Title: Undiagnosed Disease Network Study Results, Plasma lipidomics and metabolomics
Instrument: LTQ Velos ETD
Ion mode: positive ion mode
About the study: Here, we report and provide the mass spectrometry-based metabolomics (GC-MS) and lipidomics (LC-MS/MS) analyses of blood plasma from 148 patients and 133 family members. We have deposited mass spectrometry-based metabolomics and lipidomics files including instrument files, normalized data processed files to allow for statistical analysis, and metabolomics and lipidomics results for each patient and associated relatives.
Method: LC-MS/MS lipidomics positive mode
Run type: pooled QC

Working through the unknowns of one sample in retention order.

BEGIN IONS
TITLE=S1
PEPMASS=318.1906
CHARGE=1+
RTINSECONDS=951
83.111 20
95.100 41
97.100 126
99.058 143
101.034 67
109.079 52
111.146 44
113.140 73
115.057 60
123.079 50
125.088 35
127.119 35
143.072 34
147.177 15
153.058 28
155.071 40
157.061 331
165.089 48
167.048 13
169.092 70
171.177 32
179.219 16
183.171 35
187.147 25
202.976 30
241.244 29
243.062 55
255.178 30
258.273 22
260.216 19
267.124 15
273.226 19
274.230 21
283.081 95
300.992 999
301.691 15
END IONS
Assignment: The ion is C15H28NO6+. A better scan would help confirm this. Much of the strong signal is not assigned to this ion.

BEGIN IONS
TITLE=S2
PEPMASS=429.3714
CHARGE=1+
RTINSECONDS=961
111.140 12
137.112 22
149.116 42
163.170 186
165.091 999 C10H13O2+
175.150 61
177.138 42
179.216 20
187.199 17
189.171 30
191.133 57
201.204 43
203.182 33
205.146 204
207.168 12
215.150 27
219.139 92
229.175 13
233.210 47
247.195 26
261.271 32
275.234 32
289.306 34
303.287 42
317.287 40
331.378 29
341.202 18
345.398 29
359.253 30
369.359 14
371.442 19
373.366 38
383.398 25
385.384 22
401.393 214
411.416 314
END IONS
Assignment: Tentative composition C29H49O2+. Estimated probability 0.66.

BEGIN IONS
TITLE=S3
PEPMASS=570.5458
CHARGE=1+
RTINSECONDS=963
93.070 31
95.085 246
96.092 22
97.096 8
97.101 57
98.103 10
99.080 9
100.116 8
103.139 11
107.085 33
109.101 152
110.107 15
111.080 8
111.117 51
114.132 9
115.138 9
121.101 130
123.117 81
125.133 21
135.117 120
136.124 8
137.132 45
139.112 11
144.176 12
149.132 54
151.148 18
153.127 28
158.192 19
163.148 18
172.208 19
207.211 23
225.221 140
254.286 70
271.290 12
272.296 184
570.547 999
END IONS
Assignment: Low-mass fragments fit 163.148 C12H19+, 153.127 C10H17O+, 151.148 C11H19+, 149.132 C11H17+, 137.132 C10H17+, 135.117 C10H15+, 125.133 C9H17+, 123.117 C9H15+, 121.101 C9H13+, 111.117 C8H15+, 109.101 C8H13+, 107.085 C8H11+, 97.101 C7H13+, 95.085 C7H11+, 93.070 C7H9+. Formula: undetermined. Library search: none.

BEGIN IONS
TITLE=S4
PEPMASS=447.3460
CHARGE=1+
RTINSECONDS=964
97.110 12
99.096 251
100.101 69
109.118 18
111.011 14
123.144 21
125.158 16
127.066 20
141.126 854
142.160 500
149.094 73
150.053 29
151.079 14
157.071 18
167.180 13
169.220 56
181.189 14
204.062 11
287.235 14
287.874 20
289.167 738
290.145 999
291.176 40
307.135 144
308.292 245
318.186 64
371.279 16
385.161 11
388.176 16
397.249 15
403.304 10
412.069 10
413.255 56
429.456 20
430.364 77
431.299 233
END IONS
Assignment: Tentative composition C28H47O4+. A better scan would help confirm this. Much of the strong signal is not assigned to this ion.

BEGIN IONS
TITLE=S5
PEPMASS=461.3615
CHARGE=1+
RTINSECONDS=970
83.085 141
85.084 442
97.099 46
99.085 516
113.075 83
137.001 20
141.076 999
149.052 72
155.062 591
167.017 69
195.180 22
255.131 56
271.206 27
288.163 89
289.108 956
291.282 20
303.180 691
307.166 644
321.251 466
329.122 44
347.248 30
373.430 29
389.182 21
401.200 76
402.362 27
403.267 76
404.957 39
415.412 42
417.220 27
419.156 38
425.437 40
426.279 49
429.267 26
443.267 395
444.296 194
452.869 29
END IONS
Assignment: Tentative composition C29H49O4+. A better scan would help confirm this. Much of the strong signal is not assigned to this ion.

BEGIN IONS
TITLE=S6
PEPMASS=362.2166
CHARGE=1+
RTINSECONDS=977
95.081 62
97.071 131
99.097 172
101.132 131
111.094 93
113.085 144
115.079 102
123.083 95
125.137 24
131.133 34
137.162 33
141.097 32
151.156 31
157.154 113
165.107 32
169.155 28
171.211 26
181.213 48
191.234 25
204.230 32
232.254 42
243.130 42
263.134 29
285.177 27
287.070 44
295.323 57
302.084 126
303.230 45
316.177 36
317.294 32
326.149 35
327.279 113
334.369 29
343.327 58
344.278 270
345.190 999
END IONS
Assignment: The ion is C17H32NO7+. A better scan would help confirm this.

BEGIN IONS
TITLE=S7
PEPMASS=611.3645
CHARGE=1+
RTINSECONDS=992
443.177 139 C28H28O3P+
499.240 999 C32H36O3P+
500.243 72
555.303 244 C36H44O3P+
556.305 19
611.366 20 precursor
END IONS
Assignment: Tentative composition C40H52O3P+. Likely class: Benzene and substituted derivatives. Estimated probability 0.66.
Candidates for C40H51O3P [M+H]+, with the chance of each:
- CC(C)(C)c1ccc(OP(Oc2ccc(-c3ccccc3)cc2)Oc2ccc(C(C)(C)C)cc2C(C)(C)C)c(C(C)(C)C)c1 (in silico), p=10%
- other, p=90%

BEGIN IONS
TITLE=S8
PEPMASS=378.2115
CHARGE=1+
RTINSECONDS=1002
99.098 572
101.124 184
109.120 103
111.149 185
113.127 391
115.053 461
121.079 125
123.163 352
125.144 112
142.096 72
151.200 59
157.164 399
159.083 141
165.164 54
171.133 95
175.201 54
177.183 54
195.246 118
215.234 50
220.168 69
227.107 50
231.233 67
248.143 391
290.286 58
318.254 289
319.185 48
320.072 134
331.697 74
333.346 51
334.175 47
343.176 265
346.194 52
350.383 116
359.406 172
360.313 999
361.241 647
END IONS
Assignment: Neutral losses: H2O + NH3 to 343.176. Low-mass fragments fit 165.164 C12H21+, 115.053 C9H7+. Formula: undetermined. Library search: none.

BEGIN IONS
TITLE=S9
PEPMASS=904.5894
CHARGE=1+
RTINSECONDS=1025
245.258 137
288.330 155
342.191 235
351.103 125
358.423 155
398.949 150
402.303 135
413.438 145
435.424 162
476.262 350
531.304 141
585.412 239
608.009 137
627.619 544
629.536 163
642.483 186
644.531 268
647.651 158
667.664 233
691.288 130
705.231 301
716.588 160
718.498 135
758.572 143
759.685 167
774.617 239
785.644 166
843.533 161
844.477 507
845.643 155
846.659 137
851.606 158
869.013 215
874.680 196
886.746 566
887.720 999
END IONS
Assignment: Tentative composition C47H87NO13P+.

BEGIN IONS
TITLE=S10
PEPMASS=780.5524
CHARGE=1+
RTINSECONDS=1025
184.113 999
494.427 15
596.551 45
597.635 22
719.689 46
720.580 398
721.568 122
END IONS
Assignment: Tentative composition C44H79NO8P+.

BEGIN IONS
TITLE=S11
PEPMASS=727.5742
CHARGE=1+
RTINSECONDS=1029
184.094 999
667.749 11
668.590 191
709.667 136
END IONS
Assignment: Tentative composition C41H80N2O6P+. A better scan would help confirm this.

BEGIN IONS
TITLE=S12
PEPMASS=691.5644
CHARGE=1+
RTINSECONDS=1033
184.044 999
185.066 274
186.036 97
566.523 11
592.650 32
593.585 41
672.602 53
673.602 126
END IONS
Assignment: Likely inorganic or metal-containing ion. A better scan would help confirm this. Estimated probability 0.65.

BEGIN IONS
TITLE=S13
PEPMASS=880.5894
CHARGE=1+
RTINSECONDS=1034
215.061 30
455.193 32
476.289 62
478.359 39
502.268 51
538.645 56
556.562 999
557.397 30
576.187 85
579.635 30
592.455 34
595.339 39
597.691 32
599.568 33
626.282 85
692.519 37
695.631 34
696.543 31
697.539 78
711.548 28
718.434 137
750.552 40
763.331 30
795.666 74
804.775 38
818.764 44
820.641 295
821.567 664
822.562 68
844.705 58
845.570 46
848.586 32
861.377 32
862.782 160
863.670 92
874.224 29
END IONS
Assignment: Tentative composition C45H87NO13P+. A better scan would help confirm this.

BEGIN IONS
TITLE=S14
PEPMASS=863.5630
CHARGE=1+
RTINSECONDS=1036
341.270 24
461.420 21
503.433 16
517.405 23
520.696 33
521.651 43
543.635 16
547.406 26
561.344 23
579.440 120 C31H64O7P+
581.998 18
583.396 129 C29H60O9P+
601.463 32
603.588 999 C44H75+
604.483 47
605.575 21
617.536 16
659.847 23
675.611 19
691.606 17
701.556 17
717.645 17
732.565 19
733.502 57 C39H74O10P+
734.170 16
763.337 18
778.641 280
803.693 77
804.591 36
805.643 45
812.829 24
817.796 21
828.832 19
833.586 18
845.614 276
846.646 95
END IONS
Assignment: Likely formula C45H83O13P ([M+H]+, ion C45H84O13P+). A better scan would help confirm this. Estimated probability 0.71.

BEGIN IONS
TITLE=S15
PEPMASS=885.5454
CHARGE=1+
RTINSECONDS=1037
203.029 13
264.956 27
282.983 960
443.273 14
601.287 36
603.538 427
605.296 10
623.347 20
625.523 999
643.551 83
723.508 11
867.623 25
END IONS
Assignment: The ion is C45H83NaO13P+. A better scan would help confirm this.
